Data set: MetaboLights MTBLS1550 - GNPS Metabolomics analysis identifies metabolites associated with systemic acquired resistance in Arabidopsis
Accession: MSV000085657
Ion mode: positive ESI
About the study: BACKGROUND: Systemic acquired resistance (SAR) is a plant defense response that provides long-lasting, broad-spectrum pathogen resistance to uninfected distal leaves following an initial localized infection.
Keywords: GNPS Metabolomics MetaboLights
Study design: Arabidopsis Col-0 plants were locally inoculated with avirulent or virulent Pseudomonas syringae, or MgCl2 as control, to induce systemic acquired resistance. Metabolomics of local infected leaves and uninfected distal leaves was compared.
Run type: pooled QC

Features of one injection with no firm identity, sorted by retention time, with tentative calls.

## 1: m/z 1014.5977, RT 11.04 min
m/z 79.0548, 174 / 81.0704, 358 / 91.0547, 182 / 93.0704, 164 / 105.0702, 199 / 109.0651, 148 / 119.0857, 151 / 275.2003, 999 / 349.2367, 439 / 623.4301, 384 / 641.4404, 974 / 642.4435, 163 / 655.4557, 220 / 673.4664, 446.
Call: Best ion formula, uncertain: C52H88NO18+. Confidence 0.53.
Fragment ions: 673.4664: C40H65O8+ | 655.4557: C40H63O7+ | 641.4404: C39H61O7+ | 623.4301: C39H59O6+ | 349.2367: C21H33O4+ | 275.2003: C18H27O2+ | 119.0857: C9H11+ | 109.0651: C7H9O+ | 105.0702: C8H9+ | 93.0704: C7H9+ | 91.0547: C7H7+ | 81.0704: C6H9+ | 79.0548: C6H7+

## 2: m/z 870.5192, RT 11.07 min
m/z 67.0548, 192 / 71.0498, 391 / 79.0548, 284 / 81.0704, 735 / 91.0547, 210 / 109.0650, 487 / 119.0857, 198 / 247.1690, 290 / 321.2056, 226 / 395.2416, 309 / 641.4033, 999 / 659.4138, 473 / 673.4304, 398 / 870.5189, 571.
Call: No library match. No confident formula. Low-mass fragments fit 119.0857 C9H11+, 109.0650 C7H9O+, 91.0547 C7H7+, 81.0704 C6H9+, 79.0548 C6H7+, 71.0498 C4H7O+, 67.0548 C5H7+. Often a marker: 91.0547 (benzyl or tropylium); isomers are possible.

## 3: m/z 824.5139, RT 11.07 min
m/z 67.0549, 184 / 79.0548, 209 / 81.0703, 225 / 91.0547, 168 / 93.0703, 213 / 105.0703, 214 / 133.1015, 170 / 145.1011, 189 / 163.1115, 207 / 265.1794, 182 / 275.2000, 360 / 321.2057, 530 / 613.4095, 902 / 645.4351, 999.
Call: Best ion formula, uncertain: C44H74NO13+. Confidence 0.54.
Fragment ions: 645.4351: C38H61O8+ (C6H13NO5 lost) | 613.4095: C37H57O7+ | 321.2057: C19H29O4+ | 275.2000: C18H27O2+ | 265.1794: C16H25O3+ | 163.1115: C11H15O+ | 145.1011: C11H13+ | 133.1015: C10H13+ | 105.0703: C8H9+ | 93.0703: C7H9+ | 91.0547: C7H7+ | 81.0703: C6H9+ | 79.0548: C6H7+ | 67.0549: C5H7+

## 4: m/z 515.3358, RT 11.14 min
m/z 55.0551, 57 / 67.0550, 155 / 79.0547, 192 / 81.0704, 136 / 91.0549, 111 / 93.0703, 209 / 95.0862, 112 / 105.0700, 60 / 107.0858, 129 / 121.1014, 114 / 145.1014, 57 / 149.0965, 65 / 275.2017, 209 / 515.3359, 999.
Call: Best ion formula, uncertain: C31H47O6+. Confidence 0.77.
Fragment ions: 515.3359: C31H47O6+ precursor | 275.2017: C18H27O2+ | 149.0965: C10H13O+ | 145.1014: C11H13+ | 121.1014: C9H13+ | 107.0858: C8H11+ | 105.0700: C8H9+ | 95.0862: C7H11+ | 93.0703: C7H9+ | 91.0549: C7H7+ | 81.0704: C6H9+ | 79.0547: C6H7+ | 67.0550: C5H7+ | 55.0551: C4H7+

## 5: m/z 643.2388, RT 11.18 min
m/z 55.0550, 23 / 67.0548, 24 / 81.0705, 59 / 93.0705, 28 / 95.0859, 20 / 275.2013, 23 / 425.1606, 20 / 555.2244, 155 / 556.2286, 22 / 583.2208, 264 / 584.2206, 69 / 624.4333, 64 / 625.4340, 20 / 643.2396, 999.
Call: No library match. No confident formula. Neutral losses: C2H4O2 to 583.2208. Low-mass fragments fit 95.0859 C7H11+, 93.0705 C7H9+, 81.0705 C6H9+, 67.0548 C5H7+.

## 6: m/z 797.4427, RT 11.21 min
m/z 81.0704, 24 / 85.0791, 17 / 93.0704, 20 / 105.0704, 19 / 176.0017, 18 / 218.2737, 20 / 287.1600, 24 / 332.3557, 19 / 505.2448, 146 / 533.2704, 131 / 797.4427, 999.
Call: Ion C43H66NaO12+, likely [M+Na]+ of C43H66O12; structure open.

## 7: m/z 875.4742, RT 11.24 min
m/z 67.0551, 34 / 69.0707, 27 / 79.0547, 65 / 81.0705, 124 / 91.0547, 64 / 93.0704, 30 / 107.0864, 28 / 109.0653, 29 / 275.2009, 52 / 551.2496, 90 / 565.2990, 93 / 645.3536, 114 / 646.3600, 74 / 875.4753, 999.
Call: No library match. No confident formula. Low-mass fragments fit 109.0653 C7H9O+, 93.0704 C7H9+, 91.0547 C7H7+, 79.0547 C6H7+. Often a marker: 91.0547 (benzyl or tropylium); isomers are possible.

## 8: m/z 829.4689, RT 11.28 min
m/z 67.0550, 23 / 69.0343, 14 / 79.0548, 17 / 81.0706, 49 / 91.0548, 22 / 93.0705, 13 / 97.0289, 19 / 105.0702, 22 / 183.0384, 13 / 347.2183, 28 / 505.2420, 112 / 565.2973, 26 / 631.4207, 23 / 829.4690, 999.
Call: Ion C44H70NaO13+, likely [M+Na]+ of C44H70O13; structure open. This scan alone may not settle the call. Confidence 0.71.
Fragment ions: 829.4690: C44H70NaO13+ precursor | 565.2973: C28H46NaO10+ | 505.2420: C25H38NaO9+ | 105.0702: C8H9+ | 97.0289: C5H5O2+ | 93.0705: C7H9+ | 91.0548: C7H7+ | 81.0706: C6H9+ | 79.0548: C6H7+ | 69.0343: C4H5O+ | 67.0550: C5H7+

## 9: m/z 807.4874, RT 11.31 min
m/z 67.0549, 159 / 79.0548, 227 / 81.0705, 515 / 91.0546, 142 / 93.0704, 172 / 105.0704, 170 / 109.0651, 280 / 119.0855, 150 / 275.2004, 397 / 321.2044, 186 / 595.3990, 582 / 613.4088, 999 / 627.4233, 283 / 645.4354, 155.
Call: Best ion formula, uncertain: C44H71O13+. Confidence 0.53.
Fragment ions: 645.4354: C38H61O8+ (C6H10O5 lost) | 613.4088: C37H57O7+ (C7H14O6 lost) | 595.3990: C37H55O6+ | 275.2004: C18H27O2+ | 119.0855: C9H11+ | 109.0651: C7H9O+ | 105.0704: C8H9+ | 93.0704: C7H9+ | 91.0546: C7H7+ | 81.0705: C6H9+ | 79.0548: C6H7+ | 67.0549: C5H7+

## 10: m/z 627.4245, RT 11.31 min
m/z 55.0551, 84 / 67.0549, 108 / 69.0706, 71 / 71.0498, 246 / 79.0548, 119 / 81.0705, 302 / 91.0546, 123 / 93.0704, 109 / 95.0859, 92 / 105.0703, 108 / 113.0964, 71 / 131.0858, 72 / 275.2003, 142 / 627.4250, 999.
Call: Best ion formula, uncertain: C38H59O7+. This ion alone may not settle the call. Confidence 0.76.
Fragment ions: 627.4250: C38H59O7+ precursor | 275.2003: C18H27O2+ | 131.0858: C10H11+ | 113.0964: C7H13O+ | 105.0703: C8H9+ | 95.0859: C7H11+ | 93.0704: C7H9+ | 91.0546: C7H7+ | 81.0705: C6H9+ | 79.0548: C6H7+ | 71.0498: C4H7O+ | 69.0706: C5H9+ | 67.0549: C5H7+ | 55.0551: C4H7+

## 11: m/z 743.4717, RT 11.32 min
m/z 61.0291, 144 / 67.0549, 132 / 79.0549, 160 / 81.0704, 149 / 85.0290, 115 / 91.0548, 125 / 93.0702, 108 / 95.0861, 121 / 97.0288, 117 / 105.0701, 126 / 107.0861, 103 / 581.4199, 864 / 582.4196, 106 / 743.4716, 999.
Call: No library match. Tentative formulas, best first: C43H67O10+ (score 0.59, explains 71%). Top candidate: [M+H]+ of C43H66O10. Assuming C43H67O10+: fragments: 581.4199 C37H57O5+, 107.0861 C8H11+, 105.0701 C8H9+, 97.0288 C5H5O2+, 95.0861 C7H11+, 93.0702 C7H9+, 91.0548 C7H7+, 85.0290 C4H5O2+, 81.0704 C6H9+, 79.0549 C6H7+, 67.0549 C5H7+, 61.0291 C2H5O2+. Neutral losses: C6H10O5 to 581.4199.

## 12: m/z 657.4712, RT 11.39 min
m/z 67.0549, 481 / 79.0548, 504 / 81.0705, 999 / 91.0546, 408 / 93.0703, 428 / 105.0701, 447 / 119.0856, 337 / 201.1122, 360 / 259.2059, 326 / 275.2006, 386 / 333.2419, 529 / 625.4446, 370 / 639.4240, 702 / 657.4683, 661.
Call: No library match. No confident formula. Low-mass fragments fit 119.0856 C9H11+, 105.0701 C8H9+, 93.0703 C7H9+, 91.0546 C7H7+, 81.0705 C6H9+, 79.0548 C6H7+. Often a marker: 91.0546 (benzyl or tropylium); isomers are possible.

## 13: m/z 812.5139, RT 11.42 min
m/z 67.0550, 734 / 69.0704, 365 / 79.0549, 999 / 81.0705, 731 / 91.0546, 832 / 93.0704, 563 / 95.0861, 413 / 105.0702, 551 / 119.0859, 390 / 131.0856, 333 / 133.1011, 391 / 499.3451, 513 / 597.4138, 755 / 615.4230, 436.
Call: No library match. No confident formula. Low-mass fragments fit 133.1011 C10H13+, 131.0856 C10H11+, 119.0859 C9H11+, 105.0702 C8H9+, 95.0861 C7H11+, 93.0704 C7H9+, 91.0546 C7H7+, 81.0705 C6H9+, 79.0549 C6H7+, 69.0704 C5H9+. Often a marker: 91.0546 (benzyl or tropylium); isomers are possible.

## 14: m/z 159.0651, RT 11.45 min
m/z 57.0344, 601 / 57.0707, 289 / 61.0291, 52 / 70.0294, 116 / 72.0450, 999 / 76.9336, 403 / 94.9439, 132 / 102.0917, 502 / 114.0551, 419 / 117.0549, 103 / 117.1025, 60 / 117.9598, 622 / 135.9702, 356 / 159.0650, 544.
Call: Best ion formula, uncertain: C7H11O4+. This spectrum alone may not be enough to confirm it.

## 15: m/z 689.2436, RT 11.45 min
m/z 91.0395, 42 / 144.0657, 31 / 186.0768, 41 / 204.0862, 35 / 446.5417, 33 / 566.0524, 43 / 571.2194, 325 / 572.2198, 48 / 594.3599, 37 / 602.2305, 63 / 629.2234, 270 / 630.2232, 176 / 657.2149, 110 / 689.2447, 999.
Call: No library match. No confident formula. Neutral losses: C2H4O2 to 629.2234. Low-mass fragments fit 144.0657 C6H10NO3+, 91.0395 C3H7O3+.

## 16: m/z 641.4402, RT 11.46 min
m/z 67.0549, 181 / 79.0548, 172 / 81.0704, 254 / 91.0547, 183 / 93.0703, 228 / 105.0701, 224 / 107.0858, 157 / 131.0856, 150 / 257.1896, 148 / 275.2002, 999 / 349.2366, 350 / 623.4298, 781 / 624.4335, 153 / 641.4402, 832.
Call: Best ion formula, uncertain: C39H61O7+. Confidence 0.72.
Fragment ions: 641.4402: C39H61O7+ precursor | 623.4298: C39H59O6+ (H2O lost) | 275.2002: C18H27O2+ | 257.1896: C18H25O+ | 131.0856: C10H11+ | 107.0858: C8H11+ | 105.0701: C8H9+ | 93.0703: C7H9+ | 91.0547: C7H7+ | 81.0704: C6H9+ | 79.0548: C6H7+ | 67.0549: C5H7+
Structure candidates for C39H60O7 [M+H]+, most likely first: CCC=CCC1C(=O)C=CC1CCCCCCCC(=O)OCC(CO)OC(=O)CCCCCCCC1C=CC(=O)C1CC=CCC (in silico), p=0.13 | CCC=CCC1C(=O)C=CC1CCCCCCCC(=O)OCC(O)COC(=O)CCCCCCCC1C=CC(=O)C1CC=CCC (in silico), p=0.04 | not listed, p=0.83

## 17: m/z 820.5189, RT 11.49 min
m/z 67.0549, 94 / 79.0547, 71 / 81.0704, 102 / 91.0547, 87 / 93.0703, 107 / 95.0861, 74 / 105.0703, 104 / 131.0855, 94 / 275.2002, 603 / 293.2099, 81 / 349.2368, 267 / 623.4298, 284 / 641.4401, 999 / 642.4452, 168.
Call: Tentatively arabidopside B, CCC=CCC1C(=O)C=CC1CCCCCCCC(=O)OCC(COC1OC(CO)C(O)C(O)C1O)OC(=O)CCCCCCCC1C=CC(=O)C1CC=CCC or a related isomer (C45H70O12, [M+NH4]+). Confidence 0.52.
Fragment ions: 641.4401: C39H61O7+ (C6H13NO5 lost) | 623.4298: C39H59O6+ (C6H15NO6 lost) | 349.2368: C21H33O4+ | 275.2002: C18H27O2+ | 131.0855: C10H11+ | 105.0703: C8H9+ | 95.0861: C7H11+ | 93.0703: C7H9+ | 91.0547: C7H7+ | 81.0704: C6H9+ | 79.0547: C6H7+ | 67.0549: C5H7+
Structure candidates for C45H70O12 [M+NH4]+, most likely first: arabidopside B, CCC=CCC1C(=O)C=CC1CCCCCCCC(=O)OCC(COC1OC(CO)C(O)C(O)C1O)OC(=O)CCCCCCCC1C=CC(=O)C1CC=CCC, p=0.43 | not listed, p=0.57

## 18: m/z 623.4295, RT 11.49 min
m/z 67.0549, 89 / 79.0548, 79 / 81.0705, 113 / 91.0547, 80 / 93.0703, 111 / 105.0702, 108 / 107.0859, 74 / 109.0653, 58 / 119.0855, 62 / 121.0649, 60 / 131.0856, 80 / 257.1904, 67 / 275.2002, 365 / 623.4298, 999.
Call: Best ion formula, uncertain: C39H59O6+. This ion alone may not settle the call. Confidence 0.69.
Fragment ions: 623.4298: C39H59O6+ precursor | 275.2002: C18H27O2+ | 257.1904: C18H25O+ | 131.0856: C10H11+ | 121.0649: C8H9O+ | 119.0855: C9H11+ | 109.0653: C7H9O+ | 107.0859: C8H11+ | 105.0702: C8H9+ | 93.0703: C7H9+ | 91.0547: C7H7+ | 81.0705: C6H9+ | 79.0548: C6H7+ | 67.0549: C5H7+

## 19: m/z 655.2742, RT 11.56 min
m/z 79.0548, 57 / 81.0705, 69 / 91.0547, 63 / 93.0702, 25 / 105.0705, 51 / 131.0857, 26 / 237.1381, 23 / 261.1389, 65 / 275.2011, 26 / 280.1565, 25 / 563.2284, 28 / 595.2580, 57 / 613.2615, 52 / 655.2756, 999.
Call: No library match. No confident formula. Low-mass fragments fit 131.0857 C10H11+, 105.0705 C8H9+, 93.0702 C7H9+, 91.0547 C7H7+, 81.0705 C6H9+, 79.0548 C6H7+. Often a marker: 91.0547 (benzyl or tropylium); isomers are possible.

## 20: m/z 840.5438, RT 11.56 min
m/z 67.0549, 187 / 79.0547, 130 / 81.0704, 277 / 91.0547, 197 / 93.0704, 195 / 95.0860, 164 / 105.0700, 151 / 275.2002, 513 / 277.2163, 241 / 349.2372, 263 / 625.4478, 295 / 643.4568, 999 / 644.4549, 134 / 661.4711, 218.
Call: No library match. No confident formula. Low-mass fragments fit 105.0700 C8H9+, 95.0860 C7H11+, 93.0704 C7H9+, 91.0547 C7H7+, 81.0704 C6H9+, 79.0547 C6H7+. Often a marker: 91.0547 (benzyl or tropylium); isomers are possible.

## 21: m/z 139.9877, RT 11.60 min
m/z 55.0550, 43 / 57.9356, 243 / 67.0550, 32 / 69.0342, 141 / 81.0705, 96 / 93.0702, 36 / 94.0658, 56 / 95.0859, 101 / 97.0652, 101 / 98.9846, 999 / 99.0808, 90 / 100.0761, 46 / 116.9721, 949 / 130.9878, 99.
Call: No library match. No confident formula.

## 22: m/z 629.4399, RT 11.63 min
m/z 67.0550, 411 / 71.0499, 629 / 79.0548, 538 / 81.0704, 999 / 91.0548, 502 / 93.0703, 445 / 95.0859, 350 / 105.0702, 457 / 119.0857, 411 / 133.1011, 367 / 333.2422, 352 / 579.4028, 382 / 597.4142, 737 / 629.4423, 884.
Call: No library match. No confident formula. Neutral losses: CH4O to 597.4142. Low-mass fragments fit 133.1011 C10H13+, 119.0857 C9H11+, 105.0702 C8H9+, 95.0859 C7H11+, 93.0703 C7H9+, 91.0548 C7H7+, 81.0704 C6H9+, 79.0548 C6H7+. Often a marker: 91.0548 (benzyl or tropylium); isomers are possible.

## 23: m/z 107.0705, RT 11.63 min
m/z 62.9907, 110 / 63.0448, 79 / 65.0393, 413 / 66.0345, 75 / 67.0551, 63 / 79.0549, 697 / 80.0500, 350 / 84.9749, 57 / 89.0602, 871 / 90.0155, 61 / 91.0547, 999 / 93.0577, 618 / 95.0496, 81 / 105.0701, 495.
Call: Composition C4H11O3+; not identified further. Some main peaks are unassigned, so the spectrum may be mixed.

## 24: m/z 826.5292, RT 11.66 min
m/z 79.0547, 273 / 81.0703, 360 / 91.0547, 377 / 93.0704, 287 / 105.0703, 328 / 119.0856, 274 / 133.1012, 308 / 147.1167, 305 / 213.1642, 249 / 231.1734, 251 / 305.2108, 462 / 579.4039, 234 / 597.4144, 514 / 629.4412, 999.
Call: Best ion formula, uncertain: C44H76NO13+. This ion alone may not settle the call. Confidence 0.71.
Fragment ions: 629.4412: C38H61O7+ (C6H15NO6 lost) | 305.2108: C19H29O3+ | 213.1642: C16H21+ | 147.1167: C11H15+ | 133.1012: C10H13+ | 119.0856: C9H11+ | 105.0703: C8H9+ | 93.0704: C7H9+ | 91.0547: C7H7+ | 81.0703: C6H9+ | 79.0547: C6H7+

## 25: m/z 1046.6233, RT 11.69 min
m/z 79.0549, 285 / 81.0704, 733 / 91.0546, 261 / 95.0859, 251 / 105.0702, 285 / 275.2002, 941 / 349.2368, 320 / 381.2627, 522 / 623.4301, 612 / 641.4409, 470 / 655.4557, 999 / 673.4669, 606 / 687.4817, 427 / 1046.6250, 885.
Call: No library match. No confident formula. Low-mass fragments fit 105.0702 C8H9+, 95.0859 C7H11+, 91.0546 C7H7+, 81.0704 C6H9+, 79.0549 C6H7+. Often a marker: 91.0546 (benzyl or tropylium); isomers are possible.

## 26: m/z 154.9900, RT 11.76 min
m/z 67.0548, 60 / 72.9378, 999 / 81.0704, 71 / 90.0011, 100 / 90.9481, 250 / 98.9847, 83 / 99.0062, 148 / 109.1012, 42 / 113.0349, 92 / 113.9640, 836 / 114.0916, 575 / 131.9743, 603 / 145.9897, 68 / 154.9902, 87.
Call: Probably not a sample metabolite as such: iron adduct ion, FeC4H7N2O+. Confidence 0.91.

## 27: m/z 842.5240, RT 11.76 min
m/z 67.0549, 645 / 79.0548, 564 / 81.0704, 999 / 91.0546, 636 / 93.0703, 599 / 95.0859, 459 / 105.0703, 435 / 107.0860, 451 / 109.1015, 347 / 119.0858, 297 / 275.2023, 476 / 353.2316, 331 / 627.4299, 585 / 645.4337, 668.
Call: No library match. No confident formula. Low-mass fragments fit 119.0858 C9H11+, 109.1015 C8H13+, 107.0860 C8H11+, 105.0703 C8H9+, 95.0859 C7H11+, 93.0703 C7H9+, 91.0546 C7H7+, 81.0704 C6H9+, 79.0548 C6H7+. Often a marker: 91.0546 (benzyl or tropylium); isomers are possible.

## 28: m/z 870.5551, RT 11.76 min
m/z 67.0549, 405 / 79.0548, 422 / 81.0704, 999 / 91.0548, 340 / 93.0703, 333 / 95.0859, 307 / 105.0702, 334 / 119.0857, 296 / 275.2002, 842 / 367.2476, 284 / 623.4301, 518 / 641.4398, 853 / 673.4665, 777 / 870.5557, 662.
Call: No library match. No confident formula. Low-mass fragments fit 119.0857 C9H11+, 105.0702 C8H9+, 95.0859 C7H11+, 93.0703 C7H9+, 91.0548 C7H7+, 81.0704 C6H9+, 79.0548 C6H7+. Often a marker: 91.0548 (benzyl or tropylium); isomers are possible.

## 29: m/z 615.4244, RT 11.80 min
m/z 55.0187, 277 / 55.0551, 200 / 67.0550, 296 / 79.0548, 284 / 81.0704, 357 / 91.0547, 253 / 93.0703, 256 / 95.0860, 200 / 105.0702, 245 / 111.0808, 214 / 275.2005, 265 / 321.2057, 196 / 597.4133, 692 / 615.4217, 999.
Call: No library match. No confident formula. Low-mass fragments fit 111.0808 C7H11O+, 105.0702 C8H9+, 95.0860 C7H11+, 93.0703 C7H9+, 91.0547 C7H7+, 81.0704 C6H9+, 79.0548 C6H7+. Often a marker: 91.0547 (benzyl or tropylium); isomers are possible.
